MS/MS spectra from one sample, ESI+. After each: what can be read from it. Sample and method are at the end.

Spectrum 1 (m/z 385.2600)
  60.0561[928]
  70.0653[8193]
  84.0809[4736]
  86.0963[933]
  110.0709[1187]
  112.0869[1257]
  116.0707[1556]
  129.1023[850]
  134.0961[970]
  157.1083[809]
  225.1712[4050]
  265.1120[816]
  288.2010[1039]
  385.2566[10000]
Fragments with one fitting formula: 157.1083 C6H13N4O+, 134.0961 C9H12N+, 129.1023 C6H13N2O+, 116.0707 C5H10NO2+, 112.0869 C5H10N3+, 110.0709 C5H8N3+, 86.0963 C5H12N+, 84.0809 C5H10N+, 70.0653 C4H8N+. Candidate ion formulas, none certain: C22H33N4O2+ (82% of fragment height). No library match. Eluted at 0.6 min.

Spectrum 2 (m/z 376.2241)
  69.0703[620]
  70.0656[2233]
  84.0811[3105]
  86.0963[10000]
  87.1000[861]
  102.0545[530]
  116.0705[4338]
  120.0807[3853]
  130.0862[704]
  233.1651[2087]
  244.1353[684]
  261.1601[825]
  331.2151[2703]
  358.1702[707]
[M+H]+ of C20H29N3O4; a weak lead is Leu-Phe-Pro, CC(C)CC(N)C(=O)NC(Cc1ccccc1)C(=O)N1CCCC1C(=O)O or something close to it. Eluted at 2.8 min.
Ranked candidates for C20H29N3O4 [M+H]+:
  Leu-Phe-Pro, CC(C)CC(N)C(=O)NC(Cc1ccccc1)C(=O)N1CCCC1C(=O)O (0.25)
  Ile-Phe-Pro, CCC(C)C(N)C(=O)NC(Cc1ccccc1)C(=O)N1CCCC1C(=O)O (0.09)
  Phe-Leu-Pro, CC(C)CC(NC(=O)C(N)Cc1ccccc1)C(=O)N1CCCC1C(=O)O (0.04)
  Phe-Ile-Pro, CCC(C)C(NC(=O)C(N)Cc1ccccc1)C(=O)N1CCCC1C(=O)O (0.04)
  something else (0.58)
Peak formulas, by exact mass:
  69.0703 C5H9+
  70.0656 C4H8N+
  84.0811 C5H10N+
  86.0963 C5H12N+
  102.0545 C4H8NO2+
  116.0705 C5H10NO2+
  120.0807 C8H10N+
  130.0862 C6H12NO2+
  233.1651 C14H21N2O+
  261.1601 C15H21N2O2+

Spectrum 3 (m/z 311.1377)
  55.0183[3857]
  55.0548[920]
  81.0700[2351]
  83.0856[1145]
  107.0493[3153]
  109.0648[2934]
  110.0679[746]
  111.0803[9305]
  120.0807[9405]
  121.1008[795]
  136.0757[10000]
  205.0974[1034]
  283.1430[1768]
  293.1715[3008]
Mass differences fit CO to 283.1430. Fragments with one fitting formula: 136.0757 C8H10NO+, 121.1008 C9H13+, 120.0807 C8H10N+, 111.0803 C7H11O+, 109.0648 C7H9O+, 107.0493 C7H7O+, 83.0856 C6H11+, 81.0700 C6H9+, 55.0548 C4H7+, 55.0183 C3H3O+. Candidate ion formulas, none certain: C18H19N2O3+ (88% of fragment height). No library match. Eluted at 3.0 min.

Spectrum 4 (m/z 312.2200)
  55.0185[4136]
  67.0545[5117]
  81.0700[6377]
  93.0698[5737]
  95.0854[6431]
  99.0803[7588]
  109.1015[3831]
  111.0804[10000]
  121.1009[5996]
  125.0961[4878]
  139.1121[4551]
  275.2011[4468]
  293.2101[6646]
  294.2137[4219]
Fragments with one fitting formula: 121.1009 C9H13+, 111.0804 C7H11O+, 109.1015 C8H13+, 99.0803 C6H11O+, 95.0854 C7H11+, 93.0698 C7H9+, 81.0700 C6H9+, 67.0545 C5H7+, 55.0185 C3H3O+. Formula: undetermined. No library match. Eluted at 3.6 min.

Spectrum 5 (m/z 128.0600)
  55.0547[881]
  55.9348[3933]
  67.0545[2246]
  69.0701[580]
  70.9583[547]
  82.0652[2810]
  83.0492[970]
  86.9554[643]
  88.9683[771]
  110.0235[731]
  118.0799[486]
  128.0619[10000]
Fragments with one fitting formula: 83.0492 C5H7O+, 82.0652 C5H8N+, 67.0545 C5H7+, 55.0547 C4H7+. Formula: undetermined. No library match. Eluted at 3.8 min.

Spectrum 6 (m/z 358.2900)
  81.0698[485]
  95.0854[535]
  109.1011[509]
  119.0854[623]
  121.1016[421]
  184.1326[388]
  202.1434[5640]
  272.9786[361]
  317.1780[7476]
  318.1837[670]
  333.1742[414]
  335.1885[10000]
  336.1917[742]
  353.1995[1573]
Fragments with one fitting formula: 119.0854 C9H11+, 109.1011 C8H13+, 95.0854 C7H11+. Formula: undetermined. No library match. Eluted at 4.7 min.

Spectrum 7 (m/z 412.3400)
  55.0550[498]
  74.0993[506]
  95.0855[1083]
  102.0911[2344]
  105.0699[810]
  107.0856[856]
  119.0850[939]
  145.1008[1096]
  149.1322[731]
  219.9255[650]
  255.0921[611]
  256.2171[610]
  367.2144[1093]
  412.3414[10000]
Fragments with one fitting formula: 149.1322 C11H17+, 145.1008 C11H13+, 119.0850 C9H11+, 107.0856 C8H11+, 105.0699 C8H9+, 102.0911 C5H12NO+, 95.0855 C7H11+. Formula: undetermined. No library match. Eluted at 5.7 min.

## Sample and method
Sample origin: Mus musculus
Acquired on: Q Exactive
Study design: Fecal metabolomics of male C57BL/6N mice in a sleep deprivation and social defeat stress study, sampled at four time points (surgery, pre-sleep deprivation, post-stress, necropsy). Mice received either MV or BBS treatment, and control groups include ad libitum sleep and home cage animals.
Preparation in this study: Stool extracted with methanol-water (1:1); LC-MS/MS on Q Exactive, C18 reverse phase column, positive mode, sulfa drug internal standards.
Treatment: MV
Time: necropsy
Latitude and longitude as deposited: 42.06 N, 87.67 W
Strain: C57BL/6N
Extract: methanol-water (1:1)
Method: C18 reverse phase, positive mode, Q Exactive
Sleep: ad libitum
Material: stool
Project: ONR Primary - Stool
Repository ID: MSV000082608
